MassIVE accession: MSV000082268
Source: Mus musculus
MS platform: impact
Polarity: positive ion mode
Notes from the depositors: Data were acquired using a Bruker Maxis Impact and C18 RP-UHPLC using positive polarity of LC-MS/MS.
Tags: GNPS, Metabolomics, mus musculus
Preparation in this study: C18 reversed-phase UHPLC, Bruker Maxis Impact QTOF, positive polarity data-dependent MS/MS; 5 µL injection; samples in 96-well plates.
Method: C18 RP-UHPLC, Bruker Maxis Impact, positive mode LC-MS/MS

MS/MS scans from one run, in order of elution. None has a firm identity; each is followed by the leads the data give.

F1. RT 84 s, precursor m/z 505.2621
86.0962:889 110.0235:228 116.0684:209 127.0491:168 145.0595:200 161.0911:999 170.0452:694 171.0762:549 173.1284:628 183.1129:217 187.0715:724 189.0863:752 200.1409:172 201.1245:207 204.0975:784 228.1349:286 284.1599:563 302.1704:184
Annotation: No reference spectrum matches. No formula scored well. Low-mass fragments fit 161.0911 C6H13N2O3+, 145.0595 C5H9N2O3+, 127.0491 C5H7N2O2+, 110.0235 C5H4NO2+, 86.0962 C5H12N+.

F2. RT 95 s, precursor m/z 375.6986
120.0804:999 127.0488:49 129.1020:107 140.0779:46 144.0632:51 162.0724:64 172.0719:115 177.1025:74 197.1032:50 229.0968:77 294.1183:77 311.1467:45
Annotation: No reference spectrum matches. No formula scored well.

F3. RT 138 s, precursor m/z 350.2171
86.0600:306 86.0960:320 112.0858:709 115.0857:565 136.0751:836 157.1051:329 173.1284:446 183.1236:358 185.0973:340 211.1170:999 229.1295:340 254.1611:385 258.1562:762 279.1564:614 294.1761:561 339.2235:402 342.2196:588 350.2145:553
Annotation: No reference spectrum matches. No formula scored well. Low-mass fragments fit 115.0857 C5H11N2O+, 112.0858 C5H10N3+, 86.0960 C5H12N+, 86.0600 C4H8NO+.

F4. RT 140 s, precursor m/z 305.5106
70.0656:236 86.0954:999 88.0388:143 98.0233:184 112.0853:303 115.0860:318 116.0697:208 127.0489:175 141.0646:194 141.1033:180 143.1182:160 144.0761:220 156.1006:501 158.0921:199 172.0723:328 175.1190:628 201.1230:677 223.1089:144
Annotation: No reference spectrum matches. No formula scored well. Low-mass fragments fit 98.0233 C4H4NO2+, 88.0388 C3H6NO2+, 86.0954 C5H12N+, 70.0656 C4H8N+.

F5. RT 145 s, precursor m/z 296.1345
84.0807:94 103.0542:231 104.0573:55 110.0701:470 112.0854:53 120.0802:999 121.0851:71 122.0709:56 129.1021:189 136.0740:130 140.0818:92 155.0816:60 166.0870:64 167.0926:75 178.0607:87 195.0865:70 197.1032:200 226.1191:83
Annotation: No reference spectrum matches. Candidate ion formulas, none certain: C12H18N5O4+ 0.23. Low-mass fragments fit 110.0701 C5H8N3+, 84.0807 C5H10N+.

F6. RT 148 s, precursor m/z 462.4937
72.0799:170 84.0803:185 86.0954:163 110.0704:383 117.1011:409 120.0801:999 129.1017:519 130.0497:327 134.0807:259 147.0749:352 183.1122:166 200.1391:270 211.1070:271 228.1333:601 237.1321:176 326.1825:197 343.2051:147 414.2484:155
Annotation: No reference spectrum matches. No formula scored well. Low-mass fragments fit 134.0807 C5H12NO3+, 130.0497 C5H8NO3+, 117.1011 C5H13N2O+, 110.0704 C5H8N3+, 86.0954 C5H12N+, 84.0803 C5H10N+, 72.0799 C4H10N+.

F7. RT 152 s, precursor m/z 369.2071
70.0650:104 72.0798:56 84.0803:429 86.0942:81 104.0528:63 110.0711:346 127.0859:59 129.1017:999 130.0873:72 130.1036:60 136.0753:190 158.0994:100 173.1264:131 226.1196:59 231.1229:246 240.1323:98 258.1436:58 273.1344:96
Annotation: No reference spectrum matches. No formula scored well. Low-mass fragments fit 136.0753 C8H10NO+, 84.0803 C5H10N+, 72.0798 C4H10N+, 70.0650 C4H8N+.

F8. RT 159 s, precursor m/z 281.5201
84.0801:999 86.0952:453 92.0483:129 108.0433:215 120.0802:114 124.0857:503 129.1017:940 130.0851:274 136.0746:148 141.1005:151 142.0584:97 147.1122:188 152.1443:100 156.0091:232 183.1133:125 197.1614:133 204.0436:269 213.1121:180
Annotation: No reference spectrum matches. No formula scored well.

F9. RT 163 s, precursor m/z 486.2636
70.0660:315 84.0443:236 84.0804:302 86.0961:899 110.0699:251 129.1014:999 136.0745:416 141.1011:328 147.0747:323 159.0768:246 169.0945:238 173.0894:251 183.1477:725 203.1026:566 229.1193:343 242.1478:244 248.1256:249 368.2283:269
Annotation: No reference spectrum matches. No formula scored well. Low-mass fragments fit 86.0961 C5H12N+, 84.0804 C5H10N+, 84.0443 C4H6NO+.

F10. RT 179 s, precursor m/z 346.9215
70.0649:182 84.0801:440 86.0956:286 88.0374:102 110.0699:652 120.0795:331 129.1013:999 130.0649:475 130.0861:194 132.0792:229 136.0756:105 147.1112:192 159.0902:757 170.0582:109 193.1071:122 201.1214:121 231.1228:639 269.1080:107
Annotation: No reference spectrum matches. No formula scored well. Low-mass fragments fit 136.0756 C8H10NO+, 130.0861 C6H12NO2+, 130.0649 C9H8N+, 86.0956 C5H12N+, 84.0801 C5H10N+, 70.0649 C4H8N+.

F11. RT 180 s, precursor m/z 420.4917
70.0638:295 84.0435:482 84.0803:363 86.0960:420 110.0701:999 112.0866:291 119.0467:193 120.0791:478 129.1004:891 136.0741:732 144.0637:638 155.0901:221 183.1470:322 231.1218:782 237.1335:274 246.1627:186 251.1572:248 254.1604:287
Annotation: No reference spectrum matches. No formula scored well. Low-mass fragments fit 110.0701 C5H8N3+, 86.0960 C5H12N+, 84.0803 C5H10N+, 84.0435 C4H6NO+.

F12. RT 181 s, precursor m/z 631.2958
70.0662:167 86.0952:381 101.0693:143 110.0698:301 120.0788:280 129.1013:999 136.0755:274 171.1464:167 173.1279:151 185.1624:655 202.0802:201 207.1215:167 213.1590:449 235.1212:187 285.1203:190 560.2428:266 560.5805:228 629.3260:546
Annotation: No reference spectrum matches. No formula scored well. Low-mass fragments fit 136.0755 C8H10NO+, 86.0952 C5H12N+.

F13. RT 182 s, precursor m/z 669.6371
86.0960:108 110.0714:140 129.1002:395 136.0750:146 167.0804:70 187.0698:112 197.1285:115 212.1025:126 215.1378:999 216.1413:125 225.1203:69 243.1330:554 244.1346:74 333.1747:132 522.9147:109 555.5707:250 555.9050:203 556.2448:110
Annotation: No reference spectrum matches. No formula scored well. Low-mass fragments fit 86.0960 C5H12N+.

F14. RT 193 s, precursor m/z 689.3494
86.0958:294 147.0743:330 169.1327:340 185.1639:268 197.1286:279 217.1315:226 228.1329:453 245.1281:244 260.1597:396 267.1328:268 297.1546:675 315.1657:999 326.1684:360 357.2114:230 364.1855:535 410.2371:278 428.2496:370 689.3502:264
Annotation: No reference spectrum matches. No formula scored well. Low-mass fragments fit 86.0958 C5H12N+.

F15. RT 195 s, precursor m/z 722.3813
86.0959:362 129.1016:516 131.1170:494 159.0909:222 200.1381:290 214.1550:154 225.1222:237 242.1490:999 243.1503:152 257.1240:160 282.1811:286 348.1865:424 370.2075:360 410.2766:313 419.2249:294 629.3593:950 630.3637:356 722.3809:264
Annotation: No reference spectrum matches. No formula scored well. Low-mass fragments fit 159.0909 C10H11N2+, 86.0959 C5H12N+.

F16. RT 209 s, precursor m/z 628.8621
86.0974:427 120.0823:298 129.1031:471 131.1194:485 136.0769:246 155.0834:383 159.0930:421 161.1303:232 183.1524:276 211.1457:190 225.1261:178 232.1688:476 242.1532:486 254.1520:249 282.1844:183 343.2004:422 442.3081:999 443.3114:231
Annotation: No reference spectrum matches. No formula scored well.

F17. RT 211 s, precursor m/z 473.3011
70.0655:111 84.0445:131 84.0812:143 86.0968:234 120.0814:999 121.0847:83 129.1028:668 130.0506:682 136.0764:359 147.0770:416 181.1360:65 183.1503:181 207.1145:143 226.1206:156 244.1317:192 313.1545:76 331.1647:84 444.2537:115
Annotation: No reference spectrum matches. No formula scored well. Low-mass fragments fit 86.0968 C5H12N+, 84.0812 C5H10N+, 84.0445 C4H6NO+, 70.0655 C4H8N+.

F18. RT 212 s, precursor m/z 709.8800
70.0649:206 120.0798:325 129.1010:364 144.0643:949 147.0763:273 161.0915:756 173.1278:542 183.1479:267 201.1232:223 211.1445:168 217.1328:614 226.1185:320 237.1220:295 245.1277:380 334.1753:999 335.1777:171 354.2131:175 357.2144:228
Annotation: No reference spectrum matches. No formula scored well. Low-mass fragments fit 161.0915 C6H13N2O3+, 144.0643 C6H10NO3+, 70.0649 C4H8N+.

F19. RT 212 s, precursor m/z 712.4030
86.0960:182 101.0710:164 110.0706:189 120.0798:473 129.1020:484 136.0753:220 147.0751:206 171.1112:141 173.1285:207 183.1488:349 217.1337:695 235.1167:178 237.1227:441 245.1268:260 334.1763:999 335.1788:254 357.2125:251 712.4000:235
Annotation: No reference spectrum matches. No formula scored well. Low-mass fragments fit 147.0751 C5H11N2O3+, 136.0753 C8H10NO+, 110.0706 C5H8N3+, 101.0710 C4H9N2O+, 86.0960 C5H12N+.

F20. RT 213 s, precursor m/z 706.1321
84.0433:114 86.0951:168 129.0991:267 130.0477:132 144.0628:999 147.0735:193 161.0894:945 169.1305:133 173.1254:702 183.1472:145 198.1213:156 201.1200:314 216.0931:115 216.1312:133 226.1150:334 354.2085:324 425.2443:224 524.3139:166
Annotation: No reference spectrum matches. No formula scored well. Low-mass fragments fit 84.0433 C4H6NO+.

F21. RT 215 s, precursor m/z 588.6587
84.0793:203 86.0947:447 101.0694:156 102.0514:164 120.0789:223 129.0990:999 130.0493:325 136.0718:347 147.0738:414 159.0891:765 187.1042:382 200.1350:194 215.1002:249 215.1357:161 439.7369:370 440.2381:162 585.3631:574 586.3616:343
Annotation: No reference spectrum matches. No formula scored well. Low-mass fragments fit 130.0493 C5H8NO3+.

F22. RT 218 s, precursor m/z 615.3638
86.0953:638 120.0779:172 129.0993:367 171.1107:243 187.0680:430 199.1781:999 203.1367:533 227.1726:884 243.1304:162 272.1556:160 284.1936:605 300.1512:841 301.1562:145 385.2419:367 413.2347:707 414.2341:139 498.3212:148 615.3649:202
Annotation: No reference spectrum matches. No formula scored well. Low-mass fragments fit 86.0953 C5H12N+.

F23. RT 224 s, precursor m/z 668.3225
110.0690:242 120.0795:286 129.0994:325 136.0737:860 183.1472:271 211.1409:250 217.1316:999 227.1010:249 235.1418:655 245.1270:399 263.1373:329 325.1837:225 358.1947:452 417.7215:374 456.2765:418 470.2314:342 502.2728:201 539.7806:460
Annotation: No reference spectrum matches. No formula scored well.

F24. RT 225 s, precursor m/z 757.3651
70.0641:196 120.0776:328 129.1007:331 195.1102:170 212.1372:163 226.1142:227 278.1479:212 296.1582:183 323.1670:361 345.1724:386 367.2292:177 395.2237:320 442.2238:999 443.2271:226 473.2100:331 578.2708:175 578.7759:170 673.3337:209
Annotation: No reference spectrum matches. No formula scored well. Low-mass fragments fit 70.0641 C4H8N+.

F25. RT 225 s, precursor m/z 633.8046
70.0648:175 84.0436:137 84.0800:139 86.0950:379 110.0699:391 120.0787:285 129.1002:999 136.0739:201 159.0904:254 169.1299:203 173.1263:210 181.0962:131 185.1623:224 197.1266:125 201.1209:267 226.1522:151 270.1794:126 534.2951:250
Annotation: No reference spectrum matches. No formula scored well. Low-mass fragments fit 159.0904 C10H11N2+, 84.0800 C5H10N+, 84.0436 C4H6NO+, 70.0648 C4H8N+.
